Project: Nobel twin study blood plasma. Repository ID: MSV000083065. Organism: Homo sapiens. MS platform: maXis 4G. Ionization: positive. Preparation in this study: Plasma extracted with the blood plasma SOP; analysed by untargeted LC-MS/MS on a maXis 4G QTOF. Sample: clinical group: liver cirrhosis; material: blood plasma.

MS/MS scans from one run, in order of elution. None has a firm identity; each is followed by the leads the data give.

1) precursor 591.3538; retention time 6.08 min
397.312	100	C27H41O2+ (C6H10O7 lost)
398.316	34
415.321	28	C27H43O3+ (C6H8O6 lost)
591.354	23	C33H51O9+ (precursor)
141.018	17	C6H5O4+
399.321	7
416.330	7
379.298	6
135.118	6	C10H15+
161.098	6	C11H13O+
159.030	5	C6H7O5+
133.100	4
573.340	4
145.102	4	C11H13+
261.222	4
163.111	4
177.040	3
243.211	3
269.191	3
81.069	3
417.333	3
175.113	3
131.036	3
147.080	2
173.096	2
157.101	2
85.028	2
171.120	2
175.147	2
147.117	2
213.165	2
142.024	2
203.180	2
380.296	2
95.014	2
149.133	2
Assignment: Ion formula probably C33H51O9+. Likely class: Steroids and steroid derivatives.

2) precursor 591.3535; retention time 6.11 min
397.313	100	C27H41O2+ (C6H10O7 lost)
141.018	33
398.315	32
591.351	21	C33H51O9+ (precursor)
415.324	19	C27H43O3+ (C6H8O6 lost)
417.336	14
173.134	12	C13H17+
261.221	12	C18H29O+
399.318	12
573.337	10
379.296	9
161.096	9	C11H13O+
159.029	7	C6H7O5+
299.147	7
159.118	7	C12H15+
135.118	6	C10H15+
131.035	5	C5H7O4+
213.162	5
575.343	5
175.111	5
95.087	5	C7H11+
147.080	5	C10H11O+
97.068	4
147.121	4
416.324	4
109.098	4
381.306	3
163.124	3
241.150	3
145.103	3
229.156	3
187.112	3
301.266	3
225.103	3
173.097	3
227.113	3
Assignment: Ion formula probably C33H51O9+. Likely class: Steroids and steroid derivatives.

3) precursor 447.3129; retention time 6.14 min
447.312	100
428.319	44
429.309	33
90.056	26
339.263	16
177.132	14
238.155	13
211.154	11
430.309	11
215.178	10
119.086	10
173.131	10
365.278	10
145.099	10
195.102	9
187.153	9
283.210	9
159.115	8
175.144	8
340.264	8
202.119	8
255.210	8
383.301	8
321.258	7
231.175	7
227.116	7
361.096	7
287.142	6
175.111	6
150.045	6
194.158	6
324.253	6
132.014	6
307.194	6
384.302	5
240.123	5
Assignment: Ion formula probably C27H43O5+.

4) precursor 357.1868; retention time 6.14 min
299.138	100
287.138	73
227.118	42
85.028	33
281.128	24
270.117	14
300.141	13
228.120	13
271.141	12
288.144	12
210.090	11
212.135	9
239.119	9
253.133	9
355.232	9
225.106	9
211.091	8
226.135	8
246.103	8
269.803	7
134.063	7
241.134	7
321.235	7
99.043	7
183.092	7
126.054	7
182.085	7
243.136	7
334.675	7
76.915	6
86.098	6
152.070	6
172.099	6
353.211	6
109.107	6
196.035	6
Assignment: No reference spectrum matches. Formula: undetermined. By mass alone: 86.098 C5H12N+, 85.028 C4H5O2+.

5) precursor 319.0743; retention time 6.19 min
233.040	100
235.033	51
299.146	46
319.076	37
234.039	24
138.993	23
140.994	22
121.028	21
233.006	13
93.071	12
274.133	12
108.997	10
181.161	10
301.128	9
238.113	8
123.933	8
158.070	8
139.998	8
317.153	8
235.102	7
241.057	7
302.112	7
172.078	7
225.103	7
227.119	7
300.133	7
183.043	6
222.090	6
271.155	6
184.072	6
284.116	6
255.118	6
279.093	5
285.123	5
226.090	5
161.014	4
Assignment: The ion is C17H16ClO4+. Much of the strong signal is not assigned to this ion.

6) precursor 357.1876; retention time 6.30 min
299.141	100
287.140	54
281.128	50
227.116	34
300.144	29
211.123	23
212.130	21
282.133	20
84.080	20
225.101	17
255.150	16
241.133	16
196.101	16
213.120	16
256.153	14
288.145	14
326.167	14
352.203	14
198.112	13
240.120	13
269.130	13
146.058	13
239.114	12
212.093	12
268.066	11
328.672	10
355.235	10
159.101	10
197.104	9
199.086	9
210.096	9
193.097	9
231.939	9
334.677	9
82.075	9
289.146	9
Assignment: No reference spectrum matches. Formula: undetermined. By mass alone: 84.080 C5H10N+. Often a marker: 84.080 (lysine or pipecolate immonium); isomers are possible.

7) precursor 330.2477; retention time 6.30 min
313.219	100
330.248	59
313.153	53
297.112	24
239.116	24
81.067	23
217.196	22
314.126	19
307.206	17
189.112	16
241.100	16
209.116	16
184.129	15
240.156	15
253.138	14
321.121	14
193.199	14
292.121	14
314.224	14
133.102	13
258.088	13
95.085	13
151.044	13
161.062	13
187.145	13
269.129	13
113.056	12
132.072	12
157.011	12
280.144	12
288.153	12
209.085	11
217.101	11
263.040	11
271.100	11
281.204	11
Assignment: Ion formula probably C18H36NO2S+. A better scan would help confirm this. Much of the strong signal is not assigned to this ion.

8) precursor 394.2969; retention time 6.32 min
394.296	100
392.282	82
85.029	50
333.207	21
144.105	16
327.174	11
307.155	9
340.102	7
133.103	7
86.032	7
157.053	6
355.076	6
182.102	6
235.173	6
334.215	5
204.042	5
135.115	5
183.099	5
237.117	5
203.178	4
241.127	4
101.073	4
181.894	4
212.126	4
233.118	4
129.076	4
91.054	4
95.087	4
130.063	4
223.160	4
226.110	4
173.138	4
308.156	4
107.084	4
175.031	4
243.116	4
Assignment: Ion formula probably C23H40NO4+.

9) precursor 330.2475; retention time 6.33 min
313.221	100	C18H33O2S+ (NH3 lost)
193.197	41
217.197	19	C16H25+ (C2H11NO2S lost)
235.205	16	C16H27O+ (C2H9NOS lost)
330.249	16	C18H36NO2S+ (precursor)
313.152	11
137.132	11	C10H17+ (C8H19NO2S lost)
95.086	10	C7H11+
314.220	10
121.102	8	C9H13+
81.071	7	C6H9+
285.194	6
256.109	5
133.102	5	C10H13+ (C8H23NO2S lost)
253.140	5
109.103	4	C8H13+
147.121	4	C8H19S+ (C10H17NO2 lost)
99.081	4	C6H11O+
194.197	4
123.123	4
236.209	4
225.101	4
268.261	4
161.134	3
284.136	3
123.079	3
91.057	3
111.118	3
157.003	3
213.119	3
239.128	3
271.115	3
165.129	3
181.121	3
114.102	3
139.022	3
Assignment: Ion formula probably C18H36NO2S+. A better scan would help confirm this.

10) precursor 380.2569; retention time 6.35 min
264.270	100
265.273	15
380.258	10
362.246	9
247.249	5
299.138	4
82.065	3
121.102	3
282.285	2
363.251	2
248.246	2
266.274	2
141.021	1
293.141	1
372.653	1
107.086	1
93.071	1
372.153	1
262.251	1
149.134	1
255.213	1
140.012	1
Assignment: The ion is C18H39NO5P+. Much of the strong signal is not assigned to this ion.

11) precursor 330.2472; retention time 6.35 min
313.220	100	C18H33O2S+ (NH3 lost)
193.196	33	C14H25+ (C4H11NO2S lost)
313.154	23
330.249	22	C18H36NO2S+ (precursor)
235.211	14
97.101	12	C7H13+
83.086	11	C6H11+
109.102	9	C8H13+
225.099	9
314.221	9
194.201	9
95.086	8	C7H11+
137.098	8
268.268	8
239.118	7
253.135	7
213.099	7
81.070	7	C6H9+
161.135	6
133.100	6
320.109	5
231.118	5
135.119	5
279.235	5
124.121	5
315.217	5
211.118	5
315.193	5
311.096	5
121.106	4
320.166	4
215.132	4
243.147	4
107.088	4
79.055	4	C6H7+
196.093	4
Assignment: Ion formula probably C18H36NO2S+. A better scan would help confirm this.

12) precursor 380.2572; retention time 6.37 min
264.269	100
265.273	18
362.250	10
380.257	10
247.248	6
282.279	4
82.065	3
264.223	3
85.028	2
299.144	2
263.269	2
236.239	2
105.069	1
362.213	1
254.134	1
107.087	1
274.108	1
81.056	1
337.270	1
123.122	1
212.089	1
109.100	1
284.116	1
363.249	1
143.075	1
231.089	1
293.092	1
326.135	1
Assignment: The ion is C18H39NO5P+. Much of the strong signal is not assigned to this ion.

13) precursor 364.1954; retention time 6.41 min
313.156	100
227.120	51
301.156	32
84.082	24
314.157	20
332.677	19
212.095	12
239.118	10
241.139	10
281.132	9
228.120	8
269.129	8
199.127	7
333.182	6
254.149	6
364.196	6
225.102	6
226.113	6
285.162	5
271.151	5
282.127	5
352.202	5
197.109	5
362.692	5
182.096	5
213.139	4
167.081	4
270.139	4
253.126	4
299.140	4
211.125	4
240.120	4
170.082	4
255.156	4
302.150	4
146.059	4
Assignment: Likely metal adduct ion.

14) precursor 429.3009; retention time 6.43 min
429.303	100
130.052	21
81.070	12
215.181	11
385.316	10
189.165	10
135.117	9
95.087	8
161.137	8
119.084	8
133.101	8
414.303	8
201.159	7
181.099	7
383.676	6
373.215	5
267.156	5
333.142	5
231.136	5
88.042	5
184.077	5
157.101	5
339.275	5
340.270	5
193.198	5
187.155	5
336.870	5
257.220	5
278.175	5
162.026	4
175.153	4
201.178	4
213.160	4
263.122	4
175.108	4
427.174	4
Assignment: Ion formula probably C27H41O4+.

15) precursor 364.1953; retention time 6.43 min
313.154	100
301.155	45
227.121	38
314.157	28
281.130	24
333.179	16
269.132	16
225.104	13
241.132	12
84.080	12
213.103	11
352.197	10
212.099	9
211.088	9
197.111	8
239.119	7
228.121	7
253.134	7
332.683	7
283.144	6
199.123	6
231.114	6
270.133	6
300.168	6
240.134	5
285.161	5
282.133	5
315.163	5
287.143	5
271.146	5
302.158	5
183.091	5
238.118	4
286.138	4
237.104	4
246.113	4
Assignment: Likely metal adduct ion.
